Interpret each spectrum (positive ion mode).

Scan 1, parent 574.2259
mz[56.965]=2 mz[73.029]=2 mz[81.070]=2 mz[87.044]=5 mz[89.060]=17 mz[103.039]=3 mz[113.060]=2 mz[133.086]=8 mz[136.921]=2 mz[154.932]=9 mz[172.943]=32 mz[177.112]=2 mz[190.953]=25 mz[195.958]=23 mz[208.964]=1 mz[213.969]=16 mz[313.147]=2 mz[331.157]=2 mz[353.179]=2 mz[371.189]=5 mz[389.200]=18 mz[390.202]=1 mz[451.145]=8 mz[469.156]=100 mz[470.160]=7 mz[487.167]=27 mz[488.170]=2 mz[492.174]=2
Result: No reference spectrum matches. No formula scored well. Small ions: 89.060 C4H9O2+. It comes off at 3.8 min.

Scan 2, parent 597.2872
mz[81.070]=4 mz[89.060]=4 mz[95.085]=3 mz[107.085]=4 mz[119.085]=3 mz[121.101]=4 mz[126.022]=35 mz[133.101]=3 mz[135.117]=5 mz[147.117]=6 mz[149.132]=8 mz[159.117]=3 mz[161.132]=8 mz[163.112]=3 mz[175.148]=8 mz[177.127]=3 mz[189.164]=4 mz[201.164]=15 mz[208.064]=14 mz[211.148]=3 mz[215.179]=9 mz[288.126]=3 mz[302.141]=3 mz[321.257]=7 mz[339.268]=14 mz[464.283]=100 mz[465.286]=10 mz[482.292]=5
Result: Composition C26H49N2O9S2+; not identified further. It comes off at 3.8 min.

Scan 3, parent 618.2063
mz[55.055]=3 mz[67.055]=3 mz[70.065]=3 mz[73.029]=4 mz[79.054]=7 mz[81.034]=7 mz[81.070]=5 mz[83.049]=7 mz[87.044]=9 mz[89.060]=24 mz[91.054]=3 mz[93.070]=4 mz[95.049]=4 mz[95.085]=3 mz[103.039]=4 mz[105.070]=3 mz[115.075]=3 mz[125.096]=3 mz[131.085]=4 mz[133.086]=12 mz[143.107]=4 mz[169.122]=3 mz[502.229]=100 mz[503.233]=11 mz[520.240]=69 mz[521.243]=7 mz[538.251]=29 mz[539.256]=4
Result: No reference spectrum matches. Formula candidates: C23H42NO14P2+ (96% of fragment height). Mass differences fit SO3 to 538.251. Small ions: 89.060 C4H9O2+, 87.044 C4H7O2+, 83.049 C5H7O+, 81.070 C6H9+, 81.034 C5H5O+, 79.054 C6H7+. It comes off at 3.9 min.

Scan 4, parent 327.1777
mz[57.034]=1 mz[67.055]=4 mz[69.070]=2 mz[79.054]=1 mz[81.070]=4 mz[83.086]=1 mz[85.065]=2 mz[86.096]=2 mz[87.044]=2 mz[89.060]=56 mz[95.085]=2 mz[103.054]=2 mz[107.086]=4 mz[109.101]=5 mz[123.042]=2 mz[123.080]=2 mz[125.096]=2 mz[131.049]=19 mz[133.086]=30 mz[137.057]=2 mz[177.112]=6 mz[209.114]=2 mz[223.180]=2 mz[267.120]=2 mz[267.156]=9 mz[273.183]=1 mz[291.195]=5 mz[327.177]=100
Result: C15H28NaO6+; most likely C15H28O6 as [M+Na]+. No structure assigned. Confidence 0.77. It comes off at 3.9 min.
Annotated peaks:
327.177 = C15H28NaO6+ precursor
267.156 = C13H24NaO4+ (C2H4O2 lost)
267.120 = C12H20NaO5+ (C3H8O lost)
177.112 = C8H17O4+
131.049 = C9H7O+
109.101 = C8H13+
107.086 = C8H11+
95.085 = C7H11+
89.060 = C4H9O2+
81.070 = C6H9+
67.055 = C5H7+

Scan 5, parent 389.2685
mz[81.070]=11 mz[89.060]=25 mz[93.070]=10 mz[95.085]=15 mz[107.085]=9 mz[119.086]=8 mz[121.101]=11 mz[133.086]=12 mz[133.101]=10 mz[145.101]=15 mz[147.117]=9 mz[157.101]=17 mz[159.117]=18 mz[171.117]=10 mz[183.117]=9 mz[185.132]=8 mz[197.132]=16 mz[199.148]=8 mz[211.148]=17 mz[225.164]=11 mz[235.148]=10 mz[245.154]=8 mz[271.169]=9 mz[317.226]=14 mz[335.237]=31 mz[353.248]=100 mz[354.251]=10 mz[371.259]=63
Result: [M+H-2H2O]+ of C24H40O6; probably CC(CCC(=O)O)C1CCC2C3C(O)C(O)C4CC(O)CCC4(C)C3CC(O)C12C or a near isomer. Class: Steroids and steroid derivatives. Confidence 0.83. It comes off at 4.0 min.
Structure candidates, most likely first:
3beta,7alpha,12alpha-Trihydroxychol-5-en-24-oic Acid, CC(CCC(=O)O)C1CCC2C3C(O)C=C4CC(O)CCC4(C)C3CC(O)C12C as [M+H-H2O]+: 0.11
CC(CCC(=O)O)C1CCC2C3C(O)C(O)C4CC(O)CCC4(C)C3CC(O)C12C as [M+H-2H2O]+: 0.05
CC(CCC(=O)O)C1CCC2C3C(=O)C(O)C4CC(O)CCC4(C)C3CCC12C as [M+H-H2O]+: 0.04
none of these: 0.80
Annotated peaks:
371.259 = C24H35O3+ (H2O lost)
353.248 = C24H33O2+ (2 H2O lost)
335.237 = C24H31O+ (3 H2O lost)
317.226 = C24H29+ (H8O4 lost)
271.169 = C18H23O2+
245.154 = C16H21O2+
225.164 = C17H21+
211.148 = C16H19+
199.148 = C15H19+
197.132 = C15H17+
185.132 = C14H17+
183.117 = C14H15+
171.117 = C13H15+
159.117 = C12H15+
157.101 = C12H13+
147.117 = C11H15+
145.101 = C11H13+
119.086 = C9H11+
107.085 = C8H11+
95.085 = C7H11+
93.070 = C7H9+
81.070 = C6H9+

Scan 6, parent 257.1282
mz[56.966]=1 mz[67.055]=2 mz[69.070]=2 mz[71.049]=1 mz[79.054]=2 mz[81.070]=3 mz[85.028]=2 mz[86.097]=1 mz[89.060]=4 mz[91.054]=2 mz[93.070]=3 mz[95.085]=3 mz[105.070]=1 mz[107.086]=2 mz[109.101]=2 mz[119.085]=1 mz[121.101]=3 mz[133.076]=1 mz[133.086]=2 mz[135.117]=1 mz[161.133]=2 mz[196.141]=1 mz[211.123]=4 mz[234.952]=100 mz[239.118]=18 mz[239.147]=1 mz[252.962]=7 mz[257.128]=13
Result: Ion formula probably C15H17N2O2+. Much of the strong signal is not assigned to this ion. It comes off at 4.0 min.

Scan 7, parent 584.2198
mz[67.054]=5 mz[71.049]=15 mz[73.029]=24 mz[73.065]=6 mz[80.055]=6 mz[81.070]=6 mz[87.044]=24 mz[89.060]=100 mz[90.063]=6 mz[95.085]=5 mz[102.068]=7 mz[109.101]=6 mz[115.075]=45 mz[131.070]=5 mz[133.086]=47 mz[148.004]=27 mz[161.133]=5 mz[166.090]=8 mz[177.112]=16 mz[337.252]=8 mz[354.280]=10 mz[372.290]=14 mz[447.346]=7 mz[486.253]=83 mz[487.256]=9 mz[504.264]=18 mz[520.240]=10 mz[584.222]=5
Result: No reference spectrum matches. No formula scored well. Mass differences fit SO3 to 504.264. Small ions: 161.133 C12H17+, 115.075 C6H11O2+, 109.101 C8H13+, 95.085 C7H11+, 89.060 C4H9O2+, 87.044 C4H7O2+, 81.070 C6H9+, 73.065 C4H9O+, 73.029 C3H5O2+, 71.049 C4H7O+. It comes off at 4.0 min.

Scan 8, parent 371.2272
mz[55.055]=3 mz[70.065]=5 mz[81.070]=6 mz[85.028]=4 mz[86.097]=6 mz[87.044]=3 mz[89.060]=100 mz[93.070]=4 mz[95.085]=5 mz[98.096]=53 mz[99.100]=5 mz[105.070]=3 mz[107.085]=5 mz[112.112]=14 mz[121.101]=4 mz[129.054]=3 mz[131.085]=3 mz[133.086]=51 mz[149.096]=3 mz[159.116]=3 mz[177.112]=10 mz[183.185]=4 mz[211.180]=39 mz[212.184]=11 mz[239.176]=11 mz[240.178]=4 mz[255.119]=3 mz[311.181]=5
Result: Ion formula probably C16H35O9+. This scan alone may not settle the call. Confidence 0.73. It comes off at 4.1 min.
Annotated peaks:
177.112 = C8H17O4+
107.085 = C8H11+
95.085 = C7H11+
93.070 = C7H9+
89.060 = C4H9O2+
85.028 = C4H5O2+
81.070 = C6H9+

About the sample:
Source: Homo sapiens
Instrument: Q Exactive
Study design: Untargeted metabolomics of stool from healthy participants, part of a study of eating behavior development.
Method: C18 RP-UHPLC, Q Exactive, positive mode
Material: stool
Clinical group: healthy
Extract: ethanol-water (9:1)
Title: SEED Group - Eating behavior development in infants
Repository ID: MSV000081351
